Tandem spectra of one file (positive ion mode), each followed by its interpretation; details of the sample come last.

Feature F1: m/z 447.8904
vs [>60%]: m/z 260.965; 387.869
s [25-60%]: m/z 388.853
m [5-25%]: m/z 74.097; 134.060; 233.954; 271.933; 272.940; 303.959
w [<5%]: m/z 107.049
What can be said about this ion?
Reads as inorganic or metal-containing ion. Retention 208 s.

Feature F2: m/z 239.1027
vs [>60%]: m/z 239.102 [C11H15N2O4+ precursor]
s [25-60%]: m/z 161.071 [C9H9N2O+ loss of C2H6O3]
m [5-25%]: m/z 126.092 [C7H12NO+ loss of C4H3NO3]; 151.075 [C9H11O2+ loss of C2H4N2O2]; 179.084; 180.089; 189.067 [C10H9N2O2+ loss of CH6O2]; 197.093 [C9H13N2O3+ loss of C2H2O]; 207.078; 221.094
What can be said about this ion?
Likely formula C11H14N2O4 ([M+H]+, ion C11H15N2O4+). Retention 207 s.
Ranked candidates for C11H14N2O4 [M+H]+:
- 3-[5-(3-methoxy-3-oxopropyl)pyrazin-2-yl]propanoic acid, COC(=O)CCc1cnc(CCC(=O)O)cn1, p=27%
- something else, p=73%

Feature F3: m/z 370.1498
vs [>60%]: m/z 74.097 [C4H12N+]; 292.154 [C16H22NO4+ loss of CH2O4]
m [5-25%]: m/z 106.065 [C7H8N+]; 145.101 [C11H13+]; 166.086 [C9H12NO2+]; 173.096 [C12H13O+ loss of C5H11NO7]; 217.959; 231.102 [C14H15O3+ loss of C3H9NO5]; 260.129 [C15H18NO3+ loss of C2H6O5]; 338.122
Best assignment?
Best ion formula, uncertain: C17H24NO8+. Retention 209 s.

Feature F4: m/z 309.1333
vs [>60%]: m/z 277.118
s [25-60%]: m/z 147.080 [C10H11O+ loss of C6H10O5]; 175.075 [C11H11O2+ loss of C5H10O4]; 175.111 [C12H15O+ loss of C4H6O5]; 189.091 [C12H13O2+ loss of C4H8O4]; 203.069; 203.104; 231.104; 235.107; 249.121
What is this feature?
Composition C16H21O6+; not identified further. This scan alone may not settle the call. Retention 209 s.

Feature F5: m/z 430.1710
vs [>60%]: m/z 74.097
m [5-25%]: m/z 57.071 [C4H9+]
w [<5%]: m/z 59.050; 115.040 [C5H7O3+]; 159.080 [C11H11O+]; 167.070 [C9H11O3+]; 201.092; 289.109; 299.095; 388.848
Which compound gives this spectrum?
Best ion formula, uncertain: C19H28NO10+. This ion alone may not settle the call. Retention 210 s.

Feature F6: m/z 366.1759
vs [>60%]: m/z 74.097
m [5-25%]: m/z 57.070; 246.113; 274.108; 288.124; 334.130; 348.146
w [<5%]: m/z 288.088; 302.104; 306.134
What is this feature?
Ranked ion formulas (unconfirmed): C15H28NO9+, score 0.53. Assuming C15H28NO9+: main product ions: 246.113 C14H16NO3+, 57.070 C4H9+. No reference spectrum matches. Retention 208 s.

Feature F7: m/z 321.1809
vs [>60%]: m/z 289.154 [C16H21N2O3+ loss of CH4O]; 321.181 [C17H25N2O4+ precursor]
m [5-25%]: m/z 164.071 [C9H10NO2+ loss of C8H15NO2]; 173.096 [C12H13O+ loss of C5H12N2O3]; 215.105; 229.135 [C14H17N2O+ loss of C3H8O3]; 257.126; 261.121; 261.157; 289.119
What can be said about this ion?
Best ion formula, uncertain: C17H25N2O4+. The call may need more than this one scan. Retention 204 s.

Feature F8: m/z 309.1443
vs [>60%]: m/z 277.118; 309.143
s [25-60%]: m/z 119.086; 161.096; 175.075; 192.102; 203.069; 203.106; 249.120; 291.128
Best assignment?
Losses from the precursor: CH4O to 277.118. By mass alone: 119.086 C9H11+. Formula: undetermined. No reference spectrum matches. Retention 206 s.

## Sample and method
Source given for the study: environmental samples
Acquired on: Q Exactive HF
Study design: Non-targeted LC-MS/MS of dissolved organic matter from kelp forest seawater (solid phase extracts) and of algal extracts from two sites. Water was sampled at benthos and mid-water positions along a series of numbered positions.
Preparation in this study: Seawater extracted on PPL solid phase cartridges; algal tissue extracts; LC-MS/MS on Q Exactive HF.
Setting: kelp forest site 1
Extract: PPL solid phase extraction
Water position: Mid_water
Material: seawater dissolved organic matter
Study: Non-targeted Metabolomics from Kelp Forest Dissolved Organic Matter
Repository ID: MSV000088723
